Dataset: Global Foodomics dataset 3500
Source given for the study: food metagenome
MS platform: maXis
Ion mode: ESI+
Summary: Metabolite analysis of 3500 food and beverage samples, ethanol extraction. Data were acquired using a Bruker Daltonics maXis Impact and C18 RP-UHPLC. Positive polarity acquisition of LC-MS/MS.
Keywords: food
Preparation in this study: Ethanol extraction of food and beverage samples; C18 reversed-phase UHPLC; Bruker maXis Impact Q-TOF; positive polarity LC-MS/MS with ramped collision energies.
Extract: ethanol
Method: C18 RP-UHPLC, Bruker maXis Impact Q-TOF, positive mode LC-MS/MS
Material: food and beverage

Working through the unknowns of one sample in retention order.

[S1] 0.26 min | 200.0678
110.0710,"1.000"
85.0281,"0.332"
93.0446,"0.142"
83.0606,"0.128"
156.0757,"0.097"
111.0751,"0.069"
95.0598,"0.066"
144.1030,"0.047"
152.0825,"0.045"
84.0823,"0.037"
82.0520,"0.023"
Tentative composition C7H15KNO3+. This ion alone may not settle the call.

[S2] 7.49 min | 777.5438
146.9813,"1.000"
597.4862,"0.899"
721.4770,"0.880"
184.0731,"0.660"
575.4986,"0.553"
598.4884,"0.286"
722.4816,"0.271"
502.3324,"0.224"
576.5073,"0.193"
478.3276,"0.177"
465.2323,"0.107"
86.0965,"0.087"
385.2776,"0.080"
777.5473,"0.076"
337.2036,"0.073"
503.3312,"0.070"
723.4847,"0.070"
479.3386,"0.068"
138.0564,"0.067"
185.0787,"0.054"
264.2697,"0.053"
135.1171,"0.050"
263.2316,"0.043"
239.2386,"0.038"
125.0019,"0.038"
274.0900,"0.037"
Losses from the precursor: C4H8 to 721.4770. Small ions: 86.0965 C5H12N+.

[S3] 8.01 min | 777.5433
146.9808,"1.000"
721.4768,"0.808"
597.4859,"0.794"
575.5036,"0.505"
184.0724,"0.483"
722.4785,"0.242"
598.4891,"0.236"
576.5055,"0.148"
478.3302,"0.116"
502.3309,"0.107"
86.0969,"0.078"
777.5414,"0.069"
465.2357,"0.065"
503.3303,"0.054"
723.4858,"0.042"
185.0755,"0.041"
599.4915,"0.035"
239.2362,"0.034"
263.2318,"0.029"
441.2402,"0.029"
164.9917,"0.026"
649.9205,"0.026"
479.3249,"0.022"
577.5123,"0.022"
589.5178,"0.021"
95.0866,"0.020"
Losses from the precursor: C4H8 to 721.4768. Small ions: 86.0969 C5H12N+.

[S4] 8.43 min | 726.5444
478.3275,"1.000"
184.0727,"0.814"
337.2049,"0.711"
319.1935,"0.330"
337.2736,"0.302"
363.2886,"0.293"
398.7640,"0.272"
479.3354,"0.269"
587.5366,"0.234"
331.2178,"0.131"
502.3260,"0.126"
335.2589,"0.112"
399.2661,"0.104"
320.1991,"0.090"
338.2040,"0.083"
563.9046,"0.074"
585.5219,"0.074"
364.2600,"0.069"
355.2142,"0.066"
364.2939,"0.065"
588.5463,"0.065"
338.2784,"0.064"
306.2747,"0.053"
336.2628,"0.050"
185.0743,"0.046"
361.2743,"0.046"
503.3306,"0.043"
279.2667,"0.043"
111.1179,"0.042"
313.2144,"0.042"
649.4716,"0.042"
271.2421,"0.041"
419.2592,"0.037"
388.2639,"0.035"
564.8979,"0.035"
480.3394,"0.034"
Tentative composition C41H77NO7P+. Class: Glycerophospholipids. This scan alone may not settle the call. Confidence 0.85.
Peak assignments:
  271.2421 C20H31+
  279.2667 C19H35O+
  319.1935 C22H25NO+•
  335.2589 C21H35O3+
  337.2736 C21H37O3+
  361.2743 C23H37O3+
  363.2886 C23H39O3+
  364.2600 C18H39NO4P+
  478.3275 C24H49NO6P+
  502.3260 C26H49NO6P+
  585.5219 C39H69O3+
  587.5366 C39H71O3+

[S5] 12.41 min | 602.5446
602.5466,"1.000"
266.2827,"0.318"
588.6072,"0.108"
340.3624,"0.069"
Probably Cer 37:1;O2, C37H73NO3, as [M+Na]+. This ion alone may not settle the call. Confidence 0.77.
Peak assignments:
  266.2827 C18H36N+
  602.5466 C37H73NNaO3+ (precursor)
